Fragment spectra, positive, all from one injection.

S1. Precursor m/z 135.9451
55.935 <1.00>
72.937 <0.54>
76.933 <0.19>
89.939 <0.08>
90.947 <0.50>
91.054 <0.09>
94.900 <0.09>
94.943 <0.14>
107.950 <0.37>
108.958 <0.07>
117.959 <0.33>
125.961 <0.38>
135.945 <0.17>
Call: Reads as inorganic or metal-containing ion. RT 6 s.

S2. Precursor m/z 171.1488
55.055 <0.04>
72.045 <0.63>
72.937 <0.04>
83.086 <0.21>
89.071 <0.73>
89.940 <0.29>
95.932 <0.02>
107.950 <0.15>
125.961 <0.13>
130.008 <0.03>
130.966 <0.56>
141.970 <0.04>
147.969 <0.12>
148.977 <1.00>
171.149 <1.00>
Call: Best ion formula, uncertain: C9H19N2O+. RT 7 s.

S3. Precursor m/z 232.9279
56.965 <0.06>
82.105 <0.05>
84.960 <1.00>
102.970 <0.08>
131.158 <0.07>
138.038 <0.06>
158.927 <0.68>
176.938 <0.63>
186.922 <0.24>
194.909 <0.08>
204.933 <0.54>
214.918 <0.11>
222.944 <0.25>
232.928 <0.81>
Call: Reads as inorganic or metal-containing ion. RT 9 s.

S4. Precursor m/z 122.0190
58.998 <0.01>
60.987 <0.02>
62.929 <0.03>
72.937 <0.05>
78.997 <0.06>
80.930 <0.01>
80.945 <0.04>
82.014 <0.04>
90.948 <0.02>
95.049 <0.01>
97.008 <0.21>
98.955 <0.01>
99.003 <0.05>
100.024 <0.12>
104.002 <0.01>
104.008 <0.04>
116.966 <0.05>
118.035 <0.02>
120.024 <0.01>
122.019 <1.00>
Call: Probably not a sample metabolite as such: magnesium adduct ion, MgC3H7O2Na+. RT 12 s.

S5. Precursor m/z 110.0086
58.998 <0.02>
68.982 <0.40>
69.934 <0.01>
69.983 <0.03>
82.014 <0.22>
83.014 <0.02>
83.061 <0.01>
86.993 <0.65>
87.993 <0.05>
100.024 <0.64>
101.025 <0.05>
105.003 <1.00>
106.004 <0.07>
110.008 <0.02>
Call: Probably not a sample metabolite as such: magnesium adduct ion, MgC3H4NO2+. RT 12 s.

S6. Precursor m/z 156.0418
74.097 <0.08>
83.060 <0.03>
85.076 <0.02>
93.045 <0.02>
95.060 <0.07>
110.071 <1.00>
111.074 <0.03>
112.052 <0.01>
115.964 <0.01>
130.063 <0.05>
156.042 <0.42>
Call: Reads as inorganic or metal-containing ion. This scan alone may not settle the call. RT 13 s.

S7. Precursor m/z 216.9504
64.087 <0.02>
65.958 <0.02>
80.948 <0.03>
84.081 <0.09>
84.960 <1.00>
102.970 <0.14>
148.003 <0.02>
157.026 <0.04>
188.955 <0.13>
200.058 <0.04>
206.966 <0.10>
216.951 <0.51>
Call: Reads as inorganic or metal-containing ion. RT 13 s.

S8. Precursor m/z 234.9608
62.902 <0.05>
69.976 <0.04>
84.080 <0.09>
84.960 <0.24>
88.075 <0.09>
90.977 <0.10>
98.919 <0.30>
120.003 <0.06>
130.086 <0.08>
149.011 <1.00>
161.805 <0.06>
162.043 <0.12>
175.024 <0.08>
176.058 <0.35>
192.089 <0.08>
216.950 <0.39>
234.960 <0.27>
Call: Reads as inorganic or metal-containing ion. This scan alone may not settle the call. RT 13 s.

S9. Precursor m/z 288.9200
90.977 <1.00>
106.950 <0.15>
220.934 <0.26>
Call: Reads as inorganic or metal-containing ion. RT 14 s.

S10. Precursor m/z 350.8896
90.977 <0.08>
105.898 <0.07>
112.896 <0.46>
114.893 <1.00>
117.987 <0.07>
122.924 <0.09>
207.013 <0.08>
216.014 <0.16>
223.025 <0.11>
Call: Reads as inorganic or metal-containing ion. RT 14 s.

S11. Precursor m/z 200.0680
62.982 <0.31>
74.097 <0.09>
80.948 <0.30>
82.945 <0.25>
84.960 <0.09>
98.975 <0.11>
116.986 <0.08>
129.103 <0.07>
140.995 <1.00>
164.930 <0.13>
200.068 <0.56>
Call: Composition C7H15KNO3+; not identified further. This ion alone may not settle the call. RT 15 s.

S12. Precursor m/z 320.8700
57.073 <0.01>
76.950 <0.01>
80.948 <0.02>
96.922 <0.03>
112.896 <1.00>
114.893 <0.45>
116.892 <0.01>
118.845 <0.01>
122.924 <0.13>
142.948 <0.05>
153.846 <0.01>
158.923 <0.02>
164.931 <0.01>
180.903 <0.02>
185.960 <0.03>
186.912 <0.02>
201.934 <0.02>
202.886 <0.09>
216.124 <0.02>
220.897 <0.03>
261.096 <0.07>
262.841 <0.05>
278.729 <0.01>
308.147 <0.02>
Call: Reads as inorganic or metal-containing ion. RT 15 s.

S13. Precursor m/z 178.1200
58.066 <0.24> = C3H8N+
59.073 <0.01>
60.056 <0.02>
60.081 <0.01>
62.982 <0.06>
70.065 <0.04> = C4H8N+
71.068 <0.01>
74.998 <0.01>
76.022 <0.06>
84.081 <0.02>
84.960 <0.01>
91.054 <0.15> = C7H7+
119.049 <0.55> = C8H7O+
120.052 <0.01>
133.037 <0.01>
136.931 <0.06>
137.068 <0.01>
144.011 <0.01>
148.935 <0.19>
154.942 <0.12>
160.982 <0.02>
172.952 <0.26>
178.122 <1.00> = C11H16NO+ (precursor)
Call: Ion C11H16NO+, likely [M+H]+ of C11H15NO; structure open. RT 16 s.

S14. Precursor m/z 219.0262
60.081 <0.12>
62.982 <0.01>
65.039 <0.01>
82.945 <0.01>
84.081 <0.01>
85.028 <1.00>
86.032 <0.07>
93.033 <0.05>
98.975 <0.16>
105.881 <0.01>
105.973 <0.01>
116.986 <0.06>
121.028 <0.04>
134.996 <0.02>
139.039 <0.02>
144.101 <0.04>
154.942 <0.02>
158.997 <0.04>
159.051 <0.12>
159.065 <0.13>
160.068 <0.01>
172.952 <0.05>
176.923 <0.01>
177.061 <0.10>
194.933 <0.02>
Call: Low-mass fragments fit 85.028 C4H5O2+. Possible markers: 85.028 (the acylcarnitine marker). RT 16 s.

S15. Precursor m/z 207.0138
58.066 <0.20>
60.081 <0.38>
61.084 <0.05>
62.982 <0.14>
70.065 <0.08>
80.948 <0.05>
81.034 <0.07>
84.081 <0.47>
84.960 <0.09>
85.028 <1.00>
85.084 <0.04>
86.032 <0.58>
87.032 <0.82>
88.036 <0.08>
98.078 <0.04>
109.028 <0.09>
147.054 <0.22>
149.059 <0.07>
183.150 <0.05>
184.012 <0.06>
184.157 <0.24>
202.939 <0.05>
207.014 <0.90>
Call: Unknown. RT 16 s.

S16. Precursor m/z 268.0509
136.062 <0.32>
158.817 <0.01>
164.988 <1.00> = C5H6KN2S+
165.991 <0.04>
172.952 <0.01>
172.969 <0.01>
180.983 <0.70> = C5H6KN2OS+
181.985 <0.01>
194.014 <0.20> = C6H9KN3S+
208.031 <0.24> = C7H11KN3S+
208.978 <0.07> = C6H6KN2O2S+ from *C(Cc1cnc([S-])[nH]1)C(=O)O
224.061 <0.15> = C8H15KN3S+
226.937 <0.01>
268.051 <0.74> = C9H15KN3O2S+ (precursor)
Call: Likely Ergothioneine, C[N+](C)(C)C(Cc1cnc([S-])[nH]1)C(=O)O (C9H15N3O2S, [M+K]+). Class: Carboxylic acids and derivatives. This ion alone may not settle the call. RT 17 s.

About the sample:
Species: Mus musculus
Instrument: Q Exactive
Preparation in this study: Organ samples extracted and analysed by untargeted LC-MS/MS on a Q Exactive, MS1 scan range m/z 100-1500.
Run details: material: blood; sex: female
Data set: ABX 3D Mouse Plates 22-28
Repository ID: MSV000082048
